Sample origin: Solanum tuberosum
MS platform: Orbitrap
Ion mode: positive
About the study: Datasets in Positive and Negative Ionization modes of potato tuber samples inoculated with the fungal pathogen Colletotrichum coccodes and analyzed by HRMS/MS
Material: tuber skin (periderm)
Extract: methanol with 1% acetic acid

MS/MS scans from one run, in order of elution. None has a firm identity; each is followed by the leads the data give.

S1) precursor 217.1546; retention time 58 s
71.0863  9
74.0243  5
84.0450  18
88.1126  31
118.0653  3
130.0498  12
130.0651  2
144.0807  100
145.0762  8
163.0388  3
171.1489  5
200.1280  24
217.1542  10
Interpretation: Likely formula C10H20N2O3 ([M+H]+, ion C10H21N2O3+). Much of the strong signal is not assigned to this ion.

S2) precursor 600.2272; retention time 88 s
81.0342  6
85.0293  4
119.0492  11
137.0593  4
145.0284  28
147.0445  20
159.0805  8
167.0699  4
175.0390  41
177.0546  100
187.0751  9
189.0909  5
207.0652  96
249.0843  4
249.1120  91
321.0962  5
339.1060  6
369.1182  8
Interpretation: Likely formula C27H34O14 ([M+NH4]+, ion C27H38NO14+).
Peaks:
- 369.1182: C17H21O9+
- 321.0962: C16H17O7+
- 249.1120: C14H17O4+
- 207.0652: C11H11O4+
- 189.0909: C12H13O2+
- 187.0751: C12H11O2+
- 177.0546: C10H9O3+
- 175.0390: C10H7O3+
- 167.0699: C9H11O3+
- 159.0805: C11H11O+
- 147.0445: C9H7O2+
- 145.0284: C9H5O2+
- 119.0492: C8H7O+
- 81.0342: C5H5O+

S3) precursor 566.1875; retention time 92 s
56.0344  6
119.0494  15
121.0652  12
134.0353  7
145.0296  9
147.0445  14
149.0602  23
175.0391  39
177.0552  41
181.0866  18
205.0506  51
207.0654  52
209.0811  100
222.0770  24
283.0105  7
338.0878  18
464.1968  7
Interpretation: Tentative composition C26H32NO13+.
Peaks:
- 338.0878: C15H16NO8+
- 283.0105: C11H7O9+
- 222.0770: C11H12NO4+
- 209.0811: C11H13O4+
- 207.0654: C11H11O4+
- 205.0506: C11H9O4+
- 181.0866: C10H13O3+
- 177.0552: C10H9O3+
- 175.0391: C10H7O3+
- 149.0602: C9H9O2+
- 147.0445: C9H7O2+
- 145.0296: C9H5O2+
- 121.0652: C8H9O+
- 119.0494: C8H7O+

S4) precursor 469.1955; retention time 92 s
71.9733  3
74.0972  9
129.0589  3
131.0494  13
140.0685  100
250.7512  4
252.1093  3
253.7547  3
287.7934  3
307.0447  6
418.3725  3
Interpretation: By mass alone: 74.0972 C4H12N+. Tentative formulas, best first: C23H30N2NaO7+ (score 0.10, explains 66%). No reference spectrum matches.

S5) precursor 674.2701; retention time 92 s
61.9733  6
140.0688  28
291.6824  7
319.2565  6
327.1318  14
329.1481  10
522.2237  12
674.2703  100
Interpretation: Tentative composition C36H40N3O10+. Another ion of the same compound would help confirm this.

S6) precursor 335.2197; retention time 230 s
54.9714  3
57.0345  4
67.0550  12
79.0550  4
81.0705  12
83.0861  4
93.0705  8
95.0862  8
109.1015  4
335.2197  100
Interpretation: Likely formula C18H32O4 ([M+Na]+, ion C18H32NaO4+).
Peaks:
- 335.2197: C18H32NaO4+ precursor
- 109.1015: C8H13+
- 95.0862: C7H11+
- 93.0705: C7H9+
- 83.0861: C6H11+
- 81.0705: C6H9+
- 79.0550: C6H7+
- 67.0550: C5H7+
- 57.0345: C3H5O+

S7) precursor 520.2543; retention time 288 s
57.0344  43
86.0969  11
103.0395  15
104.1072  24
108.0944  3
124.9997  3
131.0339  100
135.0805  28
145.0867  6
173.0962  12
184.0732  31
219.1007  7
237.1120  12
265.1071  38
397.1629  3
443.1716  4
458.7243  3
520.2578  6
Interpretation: Tentative formulas, best first: C27H38NO9+ (score 0.65, explains 83%). If C27H38NO9+: fragment formulas: 443.1716 C24H27O8+, 265.1071 C14H17O5+, 237.1120 C13H17O4+, 173.0962 C12H13O+, 145.0867 C7H13O3+, 135.0805 C9H11O+, 131.0339 C5H7O4+, 103.0395 C4H7O3+, 57.0344 C3H5O+. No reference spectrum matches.

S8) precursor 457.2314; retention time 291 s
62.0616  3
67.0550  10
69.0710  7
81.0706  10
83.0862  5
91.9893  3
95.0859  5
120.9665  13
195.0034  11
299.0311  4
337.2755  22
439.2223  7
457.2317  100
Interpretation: The ion is C21H39NaO7P+. Class: Glycerophospholipids.
Peaks:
- 457.2317: C21H39NaO7P+ precursor
- 439.2223: C21H37NaO6P+
- 195.0034: C3H9NaO6P+
- 95.0859: C7H11+
- 83.0862: C6H11+
- 81.0706: C6H9+
- 69.0710: C5H9+
- 67.0550: C5H7+

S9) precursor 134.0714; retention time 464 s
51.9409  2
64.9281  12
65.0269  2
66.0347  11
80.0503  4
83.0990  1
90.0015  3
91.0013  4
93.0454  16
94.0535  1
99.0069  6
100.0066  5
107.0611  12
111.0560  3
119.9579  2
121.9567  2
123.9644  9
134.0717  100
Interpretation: The ion is C7H8N3+.
